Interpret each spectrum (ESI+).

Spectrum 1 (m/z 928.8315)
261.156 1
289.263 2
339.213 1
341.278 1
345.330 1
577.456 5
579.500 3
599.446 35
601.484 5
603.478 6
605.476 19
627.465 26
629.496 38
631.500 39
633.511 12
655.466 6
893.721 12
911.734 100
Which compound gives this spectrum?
Best ion formula, uncertain: C59H110NO6+. Much of the strong signal is not assigned to this ion. Elutes at 1698 s.

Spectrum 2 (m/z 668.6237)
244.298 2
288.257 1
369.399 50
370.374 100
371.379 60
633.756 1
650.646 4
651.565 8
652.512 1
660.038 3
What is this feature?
Best ion formula, uncertain: C45H80NO2+. The selected precursor is its M+2 isotope peak. Elutes at 1699 s.

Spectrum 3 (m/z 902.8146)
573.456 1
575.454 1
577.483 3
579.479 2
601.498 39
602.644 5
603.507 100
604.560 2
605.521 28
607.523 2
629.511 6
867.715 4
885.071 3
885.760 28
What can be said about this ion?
Best ion formula, uncertain: C57H108NO6+. This scan alone may not settle the call. Much of the strong signal is not assigned to this ion. Elutes at 1701 s.

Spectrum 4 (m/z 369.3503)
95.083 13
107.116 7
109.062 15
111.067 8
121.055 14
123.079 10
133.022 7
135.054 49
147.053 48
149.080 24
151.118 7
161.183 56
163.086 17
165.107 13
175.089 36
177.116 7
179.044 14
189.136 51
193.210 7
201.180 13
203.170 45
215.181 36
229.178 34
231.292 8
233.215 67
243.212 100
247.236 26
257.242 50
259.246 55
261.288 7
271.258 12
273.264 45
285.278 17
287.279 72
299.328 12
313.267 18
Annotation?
Best ion formula, uncertain: C27H45+. This scan alone may not settle the call. Much of the strong signal is not assigned to this ion. Elutes at 1702 s.

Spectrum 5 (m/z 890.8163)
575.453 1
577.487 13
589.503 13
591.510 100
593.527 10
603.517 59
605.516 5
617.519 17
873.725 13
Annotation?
Ion formula C56H108NO6+; adduct and structure open. This scan alone may not settle the call. Much of the strong signal is not assigned to this ion. Elutes at 1705 s.

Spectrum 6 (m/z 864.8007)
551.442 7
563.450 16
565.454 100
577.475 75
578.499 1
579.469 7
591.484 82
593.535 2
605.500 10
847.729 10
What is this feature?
Ion formula C54H106NO6+; adduct and structure open. This scan alone may not settle the call. Much of the strong signal is not assigned to this ion. Elutes at 1706 s.

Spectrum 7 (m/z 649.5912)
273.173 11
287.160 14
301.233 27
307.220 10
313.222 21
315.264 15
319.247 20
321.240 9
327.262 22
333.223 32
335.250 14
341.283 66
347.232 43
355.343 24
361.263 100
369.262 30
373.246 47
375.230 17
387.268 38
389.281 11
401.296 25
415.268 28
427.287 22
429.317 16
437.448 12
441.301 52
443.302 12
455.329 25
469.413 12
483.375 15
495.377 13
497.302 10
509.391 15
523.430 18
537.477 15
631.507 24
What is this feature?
Best ion formula, uncertain: C45H77O2+. This scan alone may not settle the call. Much of the strong signal is not assigned to this ion. Elutes at 1706 s.

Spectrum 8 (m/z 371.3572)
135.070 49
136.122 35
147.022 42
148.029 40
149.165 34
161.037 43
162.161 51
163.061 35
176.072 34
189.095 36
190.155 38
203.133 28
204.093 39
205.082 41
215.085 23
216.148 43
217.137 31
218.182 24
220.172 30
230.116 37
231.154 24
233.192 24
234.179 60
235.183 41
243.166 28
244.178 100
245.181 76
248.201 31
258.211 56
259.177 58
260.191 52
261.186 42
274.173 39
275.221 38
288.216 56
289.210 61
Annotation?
Best ion formula, uncertain: C27H45+. The selected precursor is its M+2 isotope peak. Elutes at 1710 s.

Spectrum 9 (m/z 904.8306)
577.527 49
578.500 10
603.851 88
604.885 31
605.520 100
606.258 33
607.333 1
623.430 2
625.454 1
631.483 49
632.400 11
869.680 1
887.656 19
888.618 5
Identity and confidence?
Best ion formula, uncertain: C57H110NO6+. Much of the strong signal is not assigned to this ion. Elutes at 1710 s.

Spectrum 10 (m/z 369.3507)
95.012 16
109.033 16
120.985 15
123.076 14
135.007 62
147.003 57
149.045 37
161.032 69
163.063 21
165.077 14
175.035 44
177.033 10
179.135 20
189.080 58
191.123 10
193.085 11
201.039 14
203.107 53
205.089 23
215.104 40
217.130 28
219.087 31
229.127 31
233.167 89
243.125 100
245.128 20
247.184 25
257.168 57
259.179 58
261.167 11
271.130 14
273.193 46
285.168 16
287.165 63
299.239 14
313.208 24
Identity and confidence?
Ion formula C27H45+; adduct and structure open. This scan alone may not settle the call. Much of the strong signal is not assigned to this ion. Elutes at 1712 s.

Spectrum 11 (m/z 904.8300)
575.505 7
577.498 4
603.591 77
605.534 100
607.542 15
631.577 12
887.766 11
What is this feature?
Ion formula C57H110NO6+; adduct and structure open. This scan alone may not settle the call. Elutes at 1719 s.

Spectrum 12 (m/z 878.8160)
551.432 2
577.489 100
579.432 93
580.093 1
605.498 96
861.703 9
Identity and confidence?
Best ion formula, uncertain: C55H108NO6+. Much of the strong signal is not assigned to this ion. Elutes at 1722 s.

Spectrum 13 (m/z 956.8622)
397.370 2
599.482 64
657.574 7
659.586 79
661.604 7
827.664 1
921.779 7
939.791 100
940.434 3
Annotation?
Ion formula C61H114NO6+; adduct and structure open. Much of the strong signal is not assigned to this ion. Elutes at 1722 s.

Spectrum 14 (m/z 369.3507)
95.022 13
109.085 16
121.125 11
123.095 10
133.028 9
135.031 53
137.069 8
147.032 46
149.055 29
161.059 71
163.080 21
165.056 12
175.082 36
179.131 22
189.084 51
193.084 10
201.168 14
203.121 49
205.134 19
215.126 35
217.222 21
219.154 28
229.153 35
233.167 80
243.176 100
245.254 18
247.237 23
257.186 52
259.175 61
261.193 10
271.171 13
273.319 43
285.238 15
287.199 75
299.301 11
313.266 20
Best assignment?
Ion formula C27H45+; adduct and structure open. This scan alone may not settle the call. Much of the strong signal is not assigned to this ion. Elutes at 1723 s.

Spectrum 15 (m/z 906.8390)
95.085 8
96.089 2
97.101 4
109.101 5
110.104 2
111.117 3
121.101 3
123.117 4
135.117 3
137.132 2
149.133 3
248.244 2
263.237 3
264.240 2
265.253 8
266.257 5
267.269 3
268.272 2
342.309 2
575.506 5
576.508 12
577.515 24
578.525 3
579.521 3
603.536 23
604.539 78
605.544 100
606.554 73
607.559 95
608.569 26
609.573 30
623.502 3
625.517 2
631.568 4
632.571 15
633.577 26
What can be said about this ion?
Best ion formula, uncertain: C57H110NO6+. The selected precursor is its M+2 isotope peak. Elutes at 1723 s.

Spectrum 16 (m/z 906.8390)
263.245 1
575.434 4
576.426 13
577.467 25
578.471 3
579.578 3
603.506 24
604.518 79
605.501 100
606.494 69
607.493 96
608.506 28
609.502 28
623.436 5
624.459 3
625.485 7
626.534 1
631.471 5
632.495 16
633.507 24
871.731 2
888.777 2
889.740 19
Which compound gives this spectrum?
Best ion formula, uncertain: C57H110NO6+. The selected precursor is its M+2 isotope peak. Elutes at 1724 s.

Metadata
Organism or sample type: Homo sapiens
Acquired on: LTQ Velos ETD
Sample: material: blood plasma; clinical group: undiagnosed disease network participant (proband or relative); method: LC-MS/MS lipidomics positive mode
Title: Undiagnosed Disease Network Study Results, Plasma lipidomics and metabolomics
